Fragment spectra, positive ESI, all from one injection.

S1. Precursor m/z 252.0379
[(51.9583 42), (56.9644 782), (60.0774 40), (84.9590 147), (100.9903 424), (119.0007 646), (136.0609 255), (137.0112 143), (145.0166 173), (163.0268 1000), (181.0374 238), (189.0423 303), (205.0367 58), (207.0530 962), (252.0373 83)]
Reads as calcium adduct ion (CaC6H14NO7+). RT 270 s.

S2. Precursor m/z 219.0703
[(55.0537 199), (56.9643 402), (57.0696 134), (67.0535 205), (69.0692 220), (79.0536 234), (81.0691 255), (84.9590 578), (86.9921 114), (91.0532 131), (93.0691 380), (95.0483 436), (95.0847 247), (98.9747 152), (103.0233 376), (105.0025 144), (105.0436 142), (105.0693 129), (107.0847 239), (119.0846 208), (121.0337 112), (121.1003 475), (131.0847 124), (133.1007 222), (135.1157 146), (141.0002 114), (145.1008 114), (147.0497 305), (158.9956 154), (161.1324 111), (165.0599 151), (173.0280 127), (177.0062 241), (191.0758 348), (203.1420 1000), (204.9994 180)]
Mass differences fit CO to 191.0758, C2H6O to 173.0280. Low-mass fragments fit 105.0436 C6H5N2+, 57.0696 C4H9+. RT 271 s.

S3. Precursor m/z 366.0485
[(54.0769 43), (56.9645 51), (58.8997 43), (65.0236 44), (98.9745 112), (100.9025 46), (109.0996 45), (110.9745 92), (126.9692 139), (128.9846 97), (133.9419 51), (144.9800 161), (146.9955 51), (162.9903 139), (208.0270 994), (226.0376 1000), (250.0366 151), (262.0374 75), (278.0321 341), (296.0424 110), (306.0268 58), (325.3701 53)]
Unassigned. RT 274 s.

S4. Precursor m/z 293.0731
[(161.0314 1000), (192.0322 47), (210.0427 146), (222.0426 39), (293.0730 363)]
Ion C11H14N2NaO6+, likely [M+Na]+ of C11H14N2O6; structure open. RT 274 s.
Peak assignments: 161.0314: C6H6N2NaO2+ (C5H8O4 lost) | 293.0730: C11H14N2NaO6+ precursor

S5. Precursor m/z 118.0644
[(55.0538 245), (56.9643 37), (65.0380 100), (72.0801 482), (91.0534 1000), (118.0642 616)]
Ion formula probably C8H8N+. RT 274 s.
Peak assignments: 65.0380: C5H5+ (C3H3N lost) | 91.0534: C7H7+ (HCN lost)

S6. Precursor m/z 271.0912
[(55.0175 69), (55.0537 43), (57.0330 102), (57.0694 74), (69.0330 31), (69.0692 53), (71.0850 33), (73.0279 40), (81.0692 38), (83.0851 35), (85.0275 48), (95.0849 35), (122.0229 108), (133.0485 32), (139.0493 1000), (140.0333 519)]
Ion C11H15N2O6+, likely [M+H]+ of C11H14N2O6; structure open. RT 274 s.
Peak assignments: 55.0175: C3H3O+ | 55.0537: C4H7+ | 57.0330: C3H5O+ | 57.0694: C4H9+ | 69.0692: C5H9+ | 73.0279: C3H5O2+ (C8H10N2O4 lost) | 85.0275: C4H5O2+ (C7H10N2O4 lost) | 122.0229: C6H4NO2+ (C5H11NO4 lost) | 139.0493: C6H7N2O2+ (C5H8O4 lost) | 140.0333: C6H6NO3+ (C5H9NO3 lost)
Ranked candidates for C11H14N2O6 [M+H]+: 1 Beta-ribofuranosylpyridin-4-one 3-carboxamide, NC(=O)c1cn(C2OC(CO)C(O)C2O)ccc1=O, p=9% | NC(=O)c1cccn(C2OC(CO)C(O)C2O)c1=O, p=6% | something else, p=85%

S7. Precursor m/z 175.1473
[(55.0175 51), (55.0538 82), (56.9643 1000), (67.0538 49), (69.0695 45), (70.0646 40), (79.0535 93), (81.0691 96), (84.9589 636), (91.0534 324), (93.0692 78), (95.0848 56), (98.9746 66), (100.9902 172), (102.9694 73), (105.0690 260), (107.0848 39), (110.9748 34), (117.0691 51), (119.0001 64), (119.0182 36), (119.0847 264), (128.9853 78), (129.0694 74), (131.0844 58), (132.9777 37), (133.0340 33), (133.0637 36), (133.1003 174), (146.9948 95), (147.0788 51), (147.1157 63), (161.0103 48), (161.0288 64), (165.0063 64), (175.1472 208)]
Ion formula C13H19+; adduct and structure open. Much of the strong signal is not assigned to this ion. RT 279 s.

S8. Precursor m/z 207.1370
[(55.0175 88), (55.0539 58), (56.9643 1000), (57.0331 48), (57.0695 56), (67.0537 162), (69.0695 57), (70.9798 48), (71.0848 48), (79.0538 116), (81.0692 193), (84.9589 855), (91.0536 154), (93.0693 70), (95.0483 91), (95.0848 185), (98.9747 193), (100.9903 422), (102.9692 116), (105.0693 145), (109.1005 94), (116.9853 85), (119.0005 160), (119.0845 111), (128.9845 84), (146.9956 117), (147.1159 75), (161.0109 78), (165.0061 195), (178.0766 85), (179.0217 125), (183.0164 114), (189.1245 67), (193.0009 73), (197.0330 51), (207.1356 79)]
Ion formula probably C13H19O2+. Much of the strong signal is not assigned to this ion. RT 285 s.

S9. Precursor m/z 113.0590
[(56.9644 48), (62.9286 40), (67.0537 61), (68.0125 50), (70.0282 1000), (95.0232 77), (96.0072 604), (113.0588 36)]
Ion C6H9O2+, likely [M+H]+ of C6H8O2; structure open. Much of the strong signal is not assigned to this ion. RT 286 s.

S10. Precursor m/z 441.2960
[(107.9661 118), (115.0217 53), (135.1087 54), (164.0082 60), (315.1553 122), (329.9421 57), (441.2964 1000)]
Ion C26H42NaO4+, likely [M+Na]+ of C26H42O4; structure open. RT 287 s.

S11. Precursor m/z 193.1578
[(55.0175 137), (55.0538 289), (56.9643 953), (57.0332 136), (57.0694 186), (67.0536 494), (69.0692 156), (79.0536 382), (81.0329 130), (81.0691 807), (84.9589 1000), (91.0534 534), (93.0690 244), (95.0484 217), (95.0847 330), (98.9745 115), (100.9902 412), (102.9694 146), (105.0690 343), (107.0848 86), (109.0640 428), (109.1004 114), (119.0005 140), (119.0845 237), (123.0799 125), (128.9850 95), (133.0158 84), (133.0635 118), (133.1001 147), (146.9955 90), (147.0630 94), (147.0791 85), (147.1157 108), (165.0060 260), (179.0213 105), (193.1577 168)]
Ion formula C13H21O+; adduct and structure open. RT 290 s.
Peak assignments: 55.0175: C3H3O+ (C10H18 lost) | 55.0538: C4H7+ (C9H14O lost) | 57.0332: C3H5O+ (C10H16 lost) | 57.0694: C4H9+ (C9H12O lost) | 67.0536: C5H7+ (C8H14O lost) | 69.0692: C5H9+ (C8H12O lost) | 79.0536: C6H7+ (C7H14O lost) | 81.0329: C5H5O+ (C8H16 lost) | 81.0691: C6H9+ (C7H12O lost) | 91.0534: C7H7+ (C6H14O lost) | 93.0690: C7H9+ (C6H12O lost) | 95.0484: C6H7O+ (C7H14 lost) | 95.0847: C7H11+ (C6H10O lost) | 105.0690: C8H9+ (C5H12O lost) | 107.0848: C8H11+ (C5H10O lost) | 109.0640: C7H9O+ (C6H12 lost) | 109.1004: C8H13+ (C5H8O lost) | 119.0845: C9H11+ (C4H10O lost) | 123.0799: C8H11O+ (C5H10 lost) | 133.1001: C10H13+ (C3H8O lost) | 147.1157: C11H15+ (C2H6O lost) | 193.1577: C13H21O+ precursor

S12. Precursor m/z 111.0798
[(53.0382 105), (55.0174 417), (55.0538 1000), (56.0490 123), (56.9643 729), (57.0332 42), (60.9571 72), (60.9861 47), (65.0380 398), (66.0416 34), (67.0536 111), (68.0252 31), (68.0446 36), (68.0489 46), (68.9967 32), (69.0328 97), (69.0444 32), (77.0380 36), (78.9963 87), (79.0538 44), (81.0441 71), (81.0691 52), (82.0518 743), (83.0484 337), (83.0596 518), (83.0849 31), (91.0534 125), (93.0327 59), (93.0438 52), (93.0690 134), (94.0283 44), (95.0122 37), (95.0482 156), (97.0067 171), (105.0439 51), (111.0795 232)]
Ion C7H11O+, likely [M+H]+ of C7H10O; structure open. RT 290 s.
Peak assignments: 53.0382: C4H5+ (C3H6O lost) | 55.0174: C3H3O+ (C4H8 lost) | 55.0538: C4H7+ (C3H4O lost) | 57.0332: C3H5O+ (C4H6 lost) | 65.0380: C5H5+ (C2H6O lost) | 67.0536: C5H7+ (C2H4O lost) | 69.0328: C4H5O+ (C3H6 lost) | 79.0538: C6H7+ (CH4O lost) | 81.0691: C6H9+ (CH2O lost) | 83.0484: C5H7O+ (C2H4 lost) | 93.0690: C7H9+ (H2O lost) | 95.0482: C6H7O+ (CH4 lost) | 111.0795: C7H11O+ precursor

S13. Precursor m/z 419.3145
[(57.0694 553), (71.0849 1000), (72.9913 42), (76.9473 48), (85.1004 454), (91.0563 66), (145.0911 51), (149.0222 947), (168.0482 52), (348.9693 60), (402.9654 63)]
Tentative formulas, best first: C26H43O4+ (score 0.75, explains 72%). The first would be C26H42O4 as [M+H]+. Under C26H43O4+: peaks explained: 149.0222 C8H5O3+, 85.1004 C6H13+, 72.9913 C2HO3+, 71.0849 C5H11+, 57.0694 C4H9+. RT 298 s.

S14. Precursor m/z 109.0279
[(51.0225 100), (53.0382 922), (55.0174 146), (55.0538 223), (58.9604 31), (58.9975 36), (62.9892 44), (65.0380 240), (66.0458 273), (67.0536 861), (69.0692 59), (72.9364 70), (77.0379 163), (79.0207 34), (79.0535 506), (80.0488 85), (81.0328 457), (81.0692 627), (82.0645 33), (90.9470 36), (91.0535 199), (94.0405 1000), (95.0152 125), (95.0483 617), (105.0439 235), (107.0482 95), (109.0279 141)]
Ion formula probably C6H5O2+. Much of the strong signal is not assigned to this ion. RT 298 s.

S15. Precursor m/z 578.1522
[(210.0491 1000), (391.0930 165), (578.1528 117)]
Unknown. RT 302 s.

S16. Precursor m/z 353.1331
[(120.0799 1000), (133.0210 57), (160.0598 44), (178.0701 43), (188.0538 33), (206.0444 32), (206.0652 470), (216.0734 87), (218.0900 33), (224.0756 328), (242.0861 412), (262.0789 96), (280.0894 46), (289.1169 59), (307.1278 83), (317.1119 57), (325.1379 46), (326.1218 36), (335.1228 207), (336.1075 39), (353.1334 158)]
Ion formula probably C16H21N2O7+. This spectrum alone may not be enough to confirm it. RT 302 s.
Peak assignments: 120.0799: C8H10N+ | 160.0598: C6H10NO4+ (C10H11NO3 lost) | 178.0701: C6H12NO5+ (C10H9NO2 lost) | 206.0652: C7H12NO6+ (C9H9NO lost) | 224.0756: C7H14NO7+ (C9H7N lost) | 289.1169: C15H17N2O4+ (CH2O2 + H2O lost) | 317.1119: C16H17N2O5+ (2 H2O lost) | 325.1379: C15H21N2O6+ (CO lost) | 353.1334: C16H21N2O7+ precursor

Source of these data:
Source: Homo sapiens
Acquired on: Orbitrap Fusion Lumos
Sample: group: suite 1 material A; extract: cold ethanol protein precipitation; material: plasma (NIST RM 8231 suite); method: C18 HSS T3, positive mode
Data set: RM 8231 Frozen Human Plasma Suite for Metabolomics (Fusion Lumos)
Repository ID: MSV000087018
